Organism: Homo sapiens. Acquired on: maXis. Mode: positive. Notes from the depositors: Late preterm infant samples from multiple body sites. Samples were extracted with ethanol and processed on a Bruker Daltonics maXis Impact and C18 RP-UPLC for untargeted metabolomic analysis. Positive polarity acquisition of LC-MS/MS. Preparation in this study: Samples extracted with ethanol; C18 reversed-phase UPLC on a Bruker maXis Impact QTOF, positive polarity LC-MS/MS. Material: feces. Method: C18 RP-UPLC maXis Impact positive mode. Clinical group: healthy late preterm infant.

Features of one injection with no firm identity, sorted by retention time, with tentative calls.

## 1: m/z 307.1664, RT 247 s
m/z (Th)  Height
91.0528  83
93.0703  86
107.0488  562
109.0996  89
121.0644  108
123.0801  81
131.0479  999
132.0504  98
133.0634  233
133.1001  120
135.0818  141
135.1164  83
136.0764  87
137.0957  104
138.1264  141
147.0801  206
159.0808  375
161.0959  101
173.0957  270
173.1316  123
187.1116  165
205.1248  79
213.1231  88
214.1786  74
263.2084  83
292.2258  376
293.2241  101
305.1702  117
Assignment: Ion formula probably C21H23O2+. May be an in-source fragment. Estimated probability 0.63.
Fragment ions: 187.1116: C13H15O+; 173.1316: C13H17+; 173.0957: C12H13O+; 161.0959: C11H13O+; 159.0808: C11H11O+; 147.0801: C10H11O+; 137.0957: C9H13O+; 135.1164: C10H15+; 133.1001: C10H13+; 133.0634: C9H9O+; 131.0479: C9H7O+; 123.0801: C8H11O+; 121.0644: C8H9O+; 109.0996: C8H13+; 107.0488: C7H7O+; 93.0703: C7H9+; 91.0528: C7H7+

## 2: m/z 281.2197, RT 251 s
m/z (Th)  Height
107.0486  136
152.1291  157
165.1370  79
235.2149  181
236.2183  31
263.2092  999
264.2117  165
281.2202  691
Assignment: Ion formula probably C16H29N2O2+. Estimated probability 0.50.
Fragment ions: 281.2202: C16H29N2O2+ (precursor); 263.2092: C16H27N2O+ (H2O lost); 235.2149: C15H27N2+ (CH2O2 lost); 165.1370: C10H17N2+; 107.0486: C7H7O+

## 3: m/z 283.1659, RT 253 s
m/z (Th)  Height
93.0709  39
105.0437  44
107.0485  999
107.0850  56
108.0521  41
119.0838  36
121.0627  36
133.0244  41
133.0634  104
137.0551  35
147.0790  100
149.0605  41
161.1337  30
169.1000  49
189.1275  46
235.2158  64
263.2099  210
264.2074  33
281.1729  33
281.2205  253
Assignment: Ion formula probably C19H23O2+. This scan alone may not settle the call. Estimated probability 0.75.
Fragment ions: 189.1275: C13H17O+ (C6H6O lost); 169.1000: C13H13+; 149.0605: C9H9O2+; 147.0790: C10H11O+; 133.0634: C9H9O+; 107.0850: C8H11+; 107.0485: C7H7O+

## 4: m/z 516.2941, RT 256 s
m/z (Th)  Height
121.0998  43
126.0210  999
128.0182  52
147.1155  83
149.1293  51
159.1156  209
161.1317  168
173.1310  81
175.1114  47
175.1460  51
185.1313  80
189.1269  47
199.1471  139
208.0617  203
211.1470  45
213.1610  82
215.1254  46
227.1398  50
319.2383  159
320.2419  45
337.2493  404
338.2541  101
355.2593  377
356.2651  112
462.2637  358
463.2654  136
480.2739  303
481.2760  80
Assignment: Tentatively taurohyocholic acid, CC(CCC(=O)NCCS(=O)(=O)O)C1CCC2C3C(O)C(O)C4CC(O)CCC4(C)C3CCC12C (C26H45NO7S, [M+H]+). Likely class: Steroids and steroid derivatives. Estimated probability 0.58.
Candidates for C26H45NO7S [M+H]+, with the chance of each: taurohyocholic acid, CC(CCC(=O)NCCS(=O)(=O)O)C1CCC2C3C(O)C(O)C4CC(O)CCC4(C)C3CCC12C, p=58%; none of these, p=42%
Fragment ions: 480.2739: C26H42NO5S+ (2 H2O lost); 462.2637: C26H40NO4S+ (3 H2O lost); 355.2593: C24H35O2+; 337.2493: C24H33O+; 319.2383: C24H31+; 227.1398: C16H19O+; 215.1254: C11H19O4+; 213.1610: C16H21+; 211.1470: C16H19+; 199.1471: C15H19+; 189.1269: C13H17O+; 185.1313: C14H17+; 175.1460: C13H19+; 175.1114: C12H15O+; 173.1310: C13H17+; 161.1317: C12H17+; 159.1156: C12H15+; 147.1155: C11H15+; 128.0182: CH6NO6+; 126.0210: C2H8NO3S+; 121.0998: C9H13+

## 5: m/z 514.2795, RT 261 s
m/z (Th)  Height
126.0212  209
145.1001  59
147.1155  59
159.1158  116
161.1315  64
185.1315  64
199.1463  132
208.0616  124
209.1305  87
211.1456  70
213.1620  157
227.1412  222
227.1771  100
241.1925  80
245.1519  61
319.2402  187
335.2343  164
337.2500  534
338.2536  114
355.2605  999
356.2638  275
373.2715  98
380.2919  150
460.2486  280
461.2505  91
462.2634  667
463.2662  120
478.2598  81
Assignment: Likely formula C26H43NO7S ([M+H]+, ion C26H44NO7S+). Likely class: Steroids and steroid derivatives. Estimated probability 0.74.
Candidates for C26H43NO7S [M+H]+, with the chance of each: 7-oxo-taurodeoxycholate, CC(CCC(=O)NCCS(=O)(=O)O)C1CCC2C3C(=O)CC4CC(O)CCC4(C)C3CC(O)C12C, p=9%; CC(CCC(=O)NCCS(=O)(=O)O)C1CCC23C4C(CC(O)C12C)C1(C)CCC(O)CC1CC43O, p=3%; none of these, p=88%
Fragment ions: 478.2598: C26H40NO5S+ (2 H2O lost); 460.2486: C26H38NO4S+ (3 H2O lost); 355.2605: C24H35O2+; 337.2500: C24H33O+; 335.2343: C24H31O+; 245.1519: C16H21O2+; 241.1925: C18H25+; 227.1771: C17H23+; 227.1412: C16H19O+; 213.1620: C16H21+; 211.1456: C16H19+; 209.1305: C16H17+; 199.1463: C15H19+; 185.1315: C14H17+; 161.1315: C12H17+; 159.1158: C12H15+; 147.1155: C11H15+; 145.1001: C11H13+; 126.0212: C2H8NO3S+

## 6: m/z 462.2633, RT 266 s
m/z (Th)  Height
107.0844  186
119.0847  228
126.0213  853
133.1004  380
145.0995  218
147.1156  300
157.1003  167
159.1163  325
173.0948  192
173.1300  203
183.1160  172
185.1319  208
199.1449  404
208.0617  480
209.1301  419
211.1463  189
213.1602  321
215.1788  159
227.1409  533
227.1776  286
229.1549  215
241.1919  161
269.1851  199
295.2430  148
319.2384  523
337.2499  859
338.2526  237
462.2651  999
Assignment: Ion formula probably C26H40NO4S+. Estimated probability 0.64.
Fragment ions: 462.2651: C26H40NO4S+ (precursor); 337.2499: C24H33O+; 319.2384: C24H31+; 241.1919: C18H25+; 227.1776: C17H23+; 227.1409: C16H19O+; 215.1788: C16H23+; 211.1463: C16H19+; 209.1301: C16H17+; 199.1449: C15H19+; 185.1319: C14H17+; 183.1160: C14H15+; 173.1300: C13H17+; 173.0948: C12H13O+; 159.1163: C12H15+; 157.1003: C12H13+; 147.1156: C11H15+; 145.0995: C11H13+; 133.1004: C10H13+; 126.0213: C2H8NO3S+; 119.0847: C9H11+; 107.0844: C8H11+

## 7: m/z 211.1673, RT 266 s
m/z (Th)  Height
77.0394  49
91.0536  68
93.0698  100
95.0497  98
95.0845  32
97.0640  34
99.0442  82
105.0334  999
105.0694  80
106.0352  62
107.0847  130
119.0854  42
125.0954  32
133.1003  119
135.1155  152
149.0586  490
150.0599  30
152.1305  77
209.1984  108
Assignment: Ion formula probably C13H23O2+. This scan alone may not settle the call.

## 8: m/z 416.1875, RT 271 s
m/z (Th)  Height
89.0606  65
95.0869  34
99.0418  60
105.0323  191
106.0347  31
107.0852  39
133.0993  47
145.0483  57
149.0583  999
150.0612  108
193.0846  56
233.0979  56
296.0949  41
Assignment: Likely formula C19H26O9 ([M+NH4]+, ion C19H30NO9+). Likely class: Benzene and substituted derivatives. This scan alone may not settle the call. Estimated probability 0.87.
Candidates for C19H26O9 [M+NH4]+, with the chance of each: O=C(O)CCC(=O)OCCOCCOCCOCCOC(=O)c1ccccc1 (in silico), p=17%; none of these, p=83%
Fragment ions: 296.0949: C10H18NO9+; 193.0846: C11H13O3+; 149.0583: C9H9O2+; 145.0483: C6H9O4+; 133.0993: C10H13+; 105.0323: C7H5O+; 99.0418: C5H7O2+; 89.0606: C4H9O2+

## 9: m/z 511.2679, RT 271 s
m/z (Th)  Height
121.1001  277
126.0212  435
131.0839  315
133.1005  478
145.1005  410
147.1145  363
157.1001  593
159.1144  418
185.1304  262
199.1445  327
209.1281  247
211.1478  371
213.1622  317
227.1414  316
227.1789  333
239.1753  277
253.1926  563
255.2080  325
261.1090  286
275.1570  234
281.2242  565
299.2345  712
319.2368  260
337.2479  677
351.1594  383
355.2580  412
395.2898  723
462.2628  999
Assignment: Ion formula probably C27H43O7S+. This scan alone may not settle the call. Estimated probability 0.69.
Fragment ions: 355.2580: C24H35O2+; 351.1594: C19H27O4S+; 337.2479: C24H33O+; 319.2368: C24H31+; 299.2345: C21H31O+; 281.2242: C21H29+; 261.1090: C15H17O4+; 255.2080: C19H27+; 253.1926: C19H25+; 227.1789: C17H23+; 227.1414: C16H19O+; 213.1622: C16H21+; 211.1478: C16H19+; 185.1304: C14H17+; 159.1144: C12H15+; 157.1001: C12H13+; 147.1145: C11H15+; 145.1005: C11H13+; 133.1005: C10H13+; 131.0839: C10H11+; 121.1001: C9H13+

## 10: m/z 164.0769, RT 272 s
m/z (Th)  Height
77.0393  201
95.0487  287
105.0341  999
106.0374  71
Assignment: Composition C10H11O2+; not identified further. The selected precursor is its M+1 isotope peak. Estimated probability 0.92.

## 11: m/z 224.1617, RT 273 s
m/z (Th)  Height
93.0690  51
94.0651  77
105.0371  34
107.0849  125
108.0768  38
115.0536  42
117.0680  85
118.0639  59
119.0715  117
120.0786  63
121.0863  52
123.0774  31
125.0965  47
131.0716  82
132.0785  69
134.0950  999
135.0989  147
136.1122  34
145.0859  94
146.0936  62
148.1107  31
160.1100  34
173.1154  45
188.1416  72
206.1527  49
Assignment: Ion formula probably C13H22NO2+. This scan alone may not settle the call. Estimated probability 0.63.
Fragment ions: 206.1527: C13H20NO+ (H2O lost); 188.1416: C13H18N+ (2 H2O lost); 134.0950: C9H12N+ (C4H10O2 lost); 125.0965: C8H13O+ (C5H9NO lost); 120.0786: C8H10N+; 118.0639: C8H8N+; 117.0680: C9H9+; 115.0536: C9H7+; 107.0849: C8H11+; 94.0651: C6H8N+; 93.0690: C7H9+

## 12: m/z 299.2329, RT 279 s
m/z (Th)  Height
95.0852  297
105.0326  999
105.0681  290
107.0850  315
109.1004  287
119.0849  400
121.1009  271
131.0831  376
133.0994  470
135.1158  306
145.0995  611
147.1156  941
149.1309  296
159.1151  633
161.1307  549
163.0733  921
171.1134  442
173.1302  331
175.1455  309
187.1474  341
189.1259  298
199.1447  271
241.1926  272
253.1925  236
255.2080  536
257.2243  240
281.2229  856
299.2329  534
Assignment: Ion formula probably C21H31O+. Estimated probability 0.73.
Candidates, with the chance of each: CC(=O)C1(O)CCC2C3CCC4CC(O)CCC4(C)C3CCC21C as [M+H-2H2O]+, p=22%; 5beta-pregnan-3,20-dione, CC(=O)C1CCC2C3CCC4CC(=O)CCC4(C)C3CCC12C as [M+H-H2O]+, p=21%; CC(=O)C1(O)CCC2C3CCC4CCC=CC4(C)C3CCC21C as [M+H-H2O]+, p=10%; none of these, p=47%
Fragment ions: 299.2329: C21H31O+ (precursor); 281.2229: C21H29+ (H2O lost); 257.2243: C19H29+ (C2H2O lost); 255.2080: C19H27+ (C2H4O lost); 253.1925: C19H25+ (C2H6O lost); 241.1926: C18H25+ (C3H6O lost); 189.1259: C13H17O+; 187.1474: C14H19+; 175.1455: C13H19+; 173.1302: C13H17+; 161.1307: C12H17+; 159.1151: C12H15+; 149.1309: C11H17+; 147.1156: C11H15+; 145.0995: C11H13+; 135.1158: C10H15+; 133.0994: C10H13+; 131.0831: C10H11+; 121.1009: C9H13+; 119.0849: C9H11+; 109.1004: C8H13+; 107.0850: C8H11+; 105.0681: C8H9+; 105.0326: C7H5O+; 95.0852: C7H11+

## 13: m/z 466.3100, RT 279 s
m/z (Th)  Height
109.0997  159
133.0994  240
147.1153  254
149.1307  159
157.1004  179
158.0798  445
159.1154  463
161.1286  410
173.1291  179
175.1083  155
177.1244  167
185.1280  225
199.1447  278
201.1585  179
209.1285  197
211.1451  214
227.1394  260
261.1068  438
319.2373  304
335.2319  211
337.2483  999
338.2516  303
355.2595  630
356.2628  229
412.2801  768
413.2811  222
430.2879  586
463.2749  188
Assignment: Tentatively glycohyocholic acid, CC(CCC(=O)NCC(=O)O)C1CCC2C3C(O)C(O)C4CC(O)CCC4(C)C3CCC12C or a related isomer (C26H43NO6, [M+H]+). This scan alone may not settle the call. Estimated probability 0.69.
Candidates for C26H43NO6 [M+H]+, with the chance of each: glycohyocholic acid, CC(CCC(=O)NCC(=O)O)C1CCC2C3C(O)C(O)C4CC(O)CCC4(C)C3CCC12C, p=44%; CC(CCC(=O)NCC(=O)O)C1CCC2C3(O)CCC4CC(O)CCC4(C)C3CC(O)C12C, p=5%; CC(CCC(=O)NCC(=O)O)C1CCC2C3CC(O)C4(O)CC(O)CCC4(C)C3CCC12C, p=4%; none of these, p=47%
Fragment ions: 355.2595: C24H35O2+; 337.2483: C24H33O+; 335.2319: C24H31O+; 319.2373: C24H31+; 227.1394: C16H19O+; 211.1451: C16H19+; 159.1154: C12H15+; 158.0798: C7H12NO3+; 157.1004: C12H13+; 149.1307: C11H17+; 147.1153: C11H15+; 133.0994: C10H13+; 109.0997: C8H13+

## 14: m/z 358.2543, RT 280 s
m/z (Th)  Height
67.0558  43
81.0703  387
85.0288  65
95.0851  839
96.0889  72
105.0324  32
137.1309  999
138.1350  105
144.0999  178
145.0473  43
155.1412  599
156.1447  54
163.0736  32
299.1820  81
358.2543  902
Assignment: Ion formula probably C19H36NO5+. This scan alone may not settle the call. Estimated probability 0.71.
Fragment ions: 358.2543: C19H36NO5+ (precursor); 299.1820: C16H27O5+ (C3H9N lost); 155.1412: C10H19O+; 145.0473: C6H9O4+; 144.0999: C7H14NO2+; 137.1309: C10H17+; 95.0851: C7H11+; 85.0288: C4H5O2+; 81.0703: C6H9+; 67.0558: C5H7+

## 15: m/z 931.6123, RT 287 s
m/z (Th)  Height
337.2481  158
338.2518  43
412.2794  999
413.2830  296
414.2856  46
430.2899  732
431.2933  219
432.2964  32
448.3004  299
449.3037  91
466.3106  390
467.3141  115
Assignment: [2M+H]+ of C26H43NO6; probably glycocholic acid, CC(CCC(=O)NCC(=O)O)C1CCC2C3C(O)CC4CC(O)CCC4(C)C3CC(O)C12C or a near isomer. This ion alone may not settle the call. Estimated probability 0.76.
